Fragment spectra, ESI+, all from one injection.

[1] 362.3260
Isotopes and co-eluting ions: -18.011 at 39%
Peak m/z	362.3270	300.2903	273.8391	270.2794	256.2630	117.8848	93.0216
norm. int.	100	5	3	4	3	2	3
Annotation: Best ion formula, uncertain: C20H44NO4+. This scan alone may not settle the call. Observed at 78 s. Collision energy 25.

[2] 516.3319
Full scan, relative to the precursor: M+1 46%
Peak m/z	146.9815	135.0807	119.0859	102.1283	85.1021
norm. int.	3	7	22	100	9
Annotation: Formula candidates: C30H46NO6+, score 0.89. Under C30H46NO6+: main product ions: 135.0807 C9H11O+, 119.0859 C9H11+, 102.1283 C6H16N+, 85.1021 C6H13+. Observed at 79 s. Collision energy 25.

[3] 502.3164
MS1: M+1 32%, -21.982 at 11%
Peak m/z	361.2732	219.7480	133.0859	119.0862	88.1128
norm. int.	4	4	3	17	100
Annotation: Small ions: 119.0862 C9H11+, 88.1128 C5H14N+. Formula candidates: C29H44NO6+, score 0.84. Observed at 79 s. Collision energy 25.

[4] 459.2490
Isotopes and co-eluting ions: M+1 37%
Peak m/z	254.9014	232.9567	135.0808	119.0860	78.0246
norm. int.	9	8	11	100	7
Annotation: Small ions: 135.0808 C9H11O+, 119.0860 C9H11+. Observed at 80 s. Collision energy 25.

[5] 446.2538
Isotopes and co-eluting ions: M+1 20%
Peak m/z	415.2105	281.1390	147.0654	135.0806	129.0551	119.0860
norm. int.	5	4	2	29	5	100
annotation	-	-	-	C9H11O+	C6H9O3+	C9H11+
Annotation: C25H36NO6+; most likely C25H32O6 as [M+NH4]+. No structure assigned. Estimated probability 0.90. Observed at 80 s. Collision energy 25.
Candidates for C25H32O6 [M+NH4]+, with the chance of each: Cc1ccc(C2OC(C(O)CO)C3OC(c4ccc(C)c(C)c4)OC(C)C3O2)cc1C, p=13% | Cc1ccc(C2OC3COC(c4ccc(C(C)C)cc4)OC3C(C(O)CO)O2)cc1C, p=9% | Cc1ccc(C2OCC3OC(c4ccc(C(C)C)cc4)OC(C(O)CO)C3O2)cc1C, p=5% | none of these, p=73%

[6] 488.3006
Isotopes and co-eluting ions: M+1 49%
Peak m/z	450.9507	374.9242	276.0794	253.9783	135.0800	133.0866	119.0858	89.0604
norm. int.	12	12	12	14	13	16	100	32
annotation	-	-	-	-	-	-	C9H11+	-
Annotation: The ion is C28H42NO6+. This scan alone may not settle the call. Estimated probability 0.94. Observed at 81 s. Collision energy 25.

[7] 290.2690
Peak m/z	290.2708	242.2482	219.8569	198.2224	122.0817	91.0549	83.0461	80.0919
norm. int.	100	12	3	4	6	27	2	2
annotation	C16H36NO3+ (precursor)	C15H32NO+ (CH4O2 lost)	-	C13H28N+ (C3H8O3 lost)	C4H12NO3+	C7H7+	-	-
Annotation: C16H36NO3+; most likely C16H35NO3 as [M+H]+. No structure assigned. This scan alone may not settle the call. Estimated probability 0.76. The spectrum may be mixed. Observed at 81 s. Collision energy 25.
Candidates for C16H35NO3 [M+H]+, with the chance of each: N,N-bis(2-hydroxyethyl)dodecan-1-amine oxide, CCCCCCCCCCCC[N+]([O-])(CCO)CCO, p=42% | none of these, p=58%

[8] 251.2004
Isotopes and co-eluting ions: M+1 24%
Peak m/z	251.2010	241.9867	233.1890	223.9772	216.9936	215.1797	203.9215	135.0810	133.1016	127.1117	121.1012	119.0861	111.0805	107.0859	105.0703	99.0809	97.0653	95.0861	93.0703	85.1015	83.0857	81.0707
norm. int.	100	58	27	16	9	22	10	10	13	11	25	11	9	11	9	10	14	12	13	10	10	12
annotation	C16H27O2+ (precursor)	-	-	-	-	C16H23+ (2 H2O lost)	-	C9H11O+	C10H13+	C8H15O+	C9H13+	C9H11+	C7H11O+	C8H11+	C8H9+	C6H11O+	C6H9O+	C7H11+	C7H9+	C6H13+	C6H11+	C6H9+
Annotation: The ion is C16H27O2+. Estimated probability 0.91. Observed at 81 s. Collision energy 25.

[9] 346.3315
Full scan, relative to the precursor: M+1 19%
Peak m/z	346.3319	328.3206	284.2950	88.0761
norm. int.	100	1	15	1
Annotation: The ion is C20H44NO3+. Observed at 82 s. Collision energy 25.

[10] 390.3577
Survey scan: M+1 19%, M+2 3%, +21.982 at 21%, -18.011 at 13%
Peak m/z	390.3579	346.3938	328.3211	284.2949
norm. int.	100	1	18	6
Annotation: Best ion formula, uncertain: C22H48NO4+. Observed at 82 s. Collision energy 25.

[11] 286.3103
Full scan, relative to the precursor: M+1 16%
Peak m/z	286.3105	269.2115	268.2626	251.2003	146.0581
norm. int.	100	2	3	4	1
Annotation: Best ion formula, uncertain: C18H40NO+. This scan alone may not settle the call. Observed at 84 s. Collision energy 25.

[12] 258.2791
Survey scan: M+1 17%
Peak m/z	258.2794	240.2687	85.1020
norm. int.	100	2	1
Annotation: The ion is C16H36NO+. Possibly formed in the source. Observed at 85 s. Collision energy 25.

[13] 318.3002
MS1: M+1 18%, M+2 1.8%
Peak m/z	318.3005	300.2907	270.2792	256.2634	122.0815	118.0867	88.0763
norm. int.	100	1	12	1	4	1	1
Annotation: The ion is C18H40NO3+. Observed at 85 s. Collision energy 25.

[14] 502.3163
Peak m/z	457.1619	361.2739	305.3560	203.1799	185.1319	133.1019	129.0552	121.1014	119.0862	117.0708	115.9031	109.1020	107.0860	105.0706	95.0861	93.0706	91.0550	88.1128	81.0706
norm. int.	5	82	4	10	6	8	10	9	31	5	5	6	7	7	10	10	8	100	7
annotation	-	-	-	C15H23+	-	C10H13+	C6H9O3+	C9H13+	C9H11+	C9H9+	-	C8H13+	C8H11+	C8H9+	C7H11+	C7H9+	C7H7+	-	C6H9+
Annotation: Best ion formula, uncertain: C29H44NO6+. This spectrum alone may not be enough to confirm it. Estimated probability 0.75. The spectrum may be mixed. Observed at 88 s. Collision energy 25.

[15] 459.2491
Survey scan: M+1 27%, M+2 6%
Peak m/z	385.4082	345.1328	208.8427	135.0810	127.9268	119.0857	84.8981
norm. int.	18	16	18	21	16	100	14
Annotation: Small ions: 135.0810 C9H11O+, 119.0857 C9H11+. Formula candidates: C25H35N2O6+, score 0.30. Observed at 88 s. Collision energy 25.

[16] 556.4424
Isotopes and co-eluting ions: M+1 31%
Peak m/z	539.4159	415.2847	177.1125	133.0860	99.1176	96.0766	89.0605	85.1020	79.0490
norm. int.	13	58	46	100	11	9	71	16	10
annotation	-	-	C8H17O4+	C6H13O3+	C7H15+	-	C4H9O2+	C6H13+	-
Annotation: [M+NH4]+ of C28H58O9; a weak lead is Octaethylene glycol monododecyl ether, CCCCCCCCCCCCOCCOCCOCCOCCOCCOCCOCCOCCO or something close to it. Estimated probability 0.52. Observed at 91 s. Collision energy 25.
Candidates for C28H58O9 [M+NH4]+, with the chance of each: Octaethylene glycol monododecyl ether, CCCCCCCCCCCCOCCOCCOCCOCCOCCOCCOCCOCCO, p=43% | none of these, p=57%

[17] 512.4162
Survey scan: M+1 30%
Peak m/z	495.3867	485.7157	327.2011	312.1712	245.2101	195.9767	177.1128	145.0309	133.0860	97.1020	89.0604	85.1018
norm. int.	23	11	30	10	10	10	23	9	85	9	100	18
annotation	-	-	-	-	-	-	C8H17O4+	-	C6H13O3+	C7H13+	C4H9O2+	C6H13+
Annotation: [M+NH4]+ of C26H54O8; a weak lead is Dodecylheptaglycol, CCCCCCCCCCCCOCCOCCOCCOCCOCCOCCOCCO or something close to it. Estimated probability 0.68. Observed at 92 s. Collision energy 25.
Candidates for C26H54O8 [M+NH4]+, with the chance of each: Dodecylheptaglycol, CCCCCCCCCCCCOCCOCCOCCOCCOCCOCCOCCO, p=68% | none of these, p=32%

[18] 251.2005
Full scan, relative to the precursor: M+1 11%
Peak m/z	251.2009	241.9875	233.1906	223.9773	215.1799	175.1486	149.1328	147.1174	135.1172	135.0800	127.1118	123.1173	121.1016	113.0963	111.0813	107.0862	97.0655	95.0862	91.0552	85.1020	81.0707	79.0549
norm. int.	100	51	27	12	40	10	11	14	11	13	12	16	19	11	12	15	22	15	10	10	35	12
annotation	C16H27O2+ (precursor)	-	C16H25O+ (H2O lost)	-	C16H23+ (2 H2O lost)	C13H19+ (C3H8O2 lost)	C11H17+	C11H15+	C10H15+	-	C8H15O+	C9H15+	C9H13+	C7H13O+	C7H11O+	C8H11+	C6H9O+	C7H11+	C7H7+	C6H13+	C6H9+	C6H7+
Annotation: The ion is C16H27O2+. Estimated probability 0.91. Observed at 92 s. Collision energy 25.

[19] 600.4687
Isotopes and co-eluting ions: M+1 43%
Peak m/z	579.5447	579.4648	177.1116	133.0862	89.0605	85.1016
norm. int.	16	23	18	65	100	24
annotation	-	-	-	C6H13O3+	C4H9O2+	C6H13+
Annotation: [M+NH4]+ of C30H62O10; probably Polidocanol, CCCCCCCCCCCCOCCOCCOCCOCCOCCOCCOCCOCCOCCO or a near isomer. Estimated probability 0.83. Observed at 93 s. Collision energy 25.
Candidates for C30H62O10 [M+NH4]+, with the chance of each: Polidocanol, CCCCCCCCCCCCOCCOCCOCCOCCOCCOCCOCCOCCOCCO, p=83% | none of these, p=17%

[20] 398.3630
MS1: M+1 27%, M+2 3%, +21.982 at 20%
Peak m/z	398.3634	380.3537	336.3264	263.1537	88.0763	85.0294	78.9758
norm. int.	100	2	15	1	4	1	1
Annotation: Best ion formula, uncertain: C24H48NO3+. Observed at 93 s. Collision energy 25.

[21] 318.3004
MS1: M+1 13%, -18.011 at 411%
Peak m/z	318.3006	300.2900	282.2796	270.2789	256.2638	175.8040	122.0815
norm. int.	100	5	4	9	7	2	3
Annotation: The ion is C18H40NO3+. Observed at 93 s. Collision energy 25.

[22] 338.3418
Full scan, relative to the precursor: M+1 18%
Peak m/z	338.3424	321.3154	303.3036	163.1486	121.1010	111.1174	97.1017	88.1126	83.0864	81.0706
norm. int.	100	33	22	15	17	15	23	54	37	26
annotation	C22H44NO+ (precursor)	-	-	C12H19+	C9H13+	C8H15+	C7H13+	C5H14N+	C6H11+	C6H9+
Annotation: Probably FA 22:1 amide, C22H43NO, as [M+H]+. Estimated probability 0.81. Observed at 94 s. Collision energy 25.

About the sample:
Organism: Homo sapiens
Mass spectrometer: Thermo Q Exactive Orbitrap
Genotype: STBD1 knockdown (shSTBD1)
Extract: methanol-chloroform lipid extraction
Strain: RCC4
Material: renal cancer cells
Medium: DMEM with 10% fetal bovine serum
Method: positive ion mode
Study: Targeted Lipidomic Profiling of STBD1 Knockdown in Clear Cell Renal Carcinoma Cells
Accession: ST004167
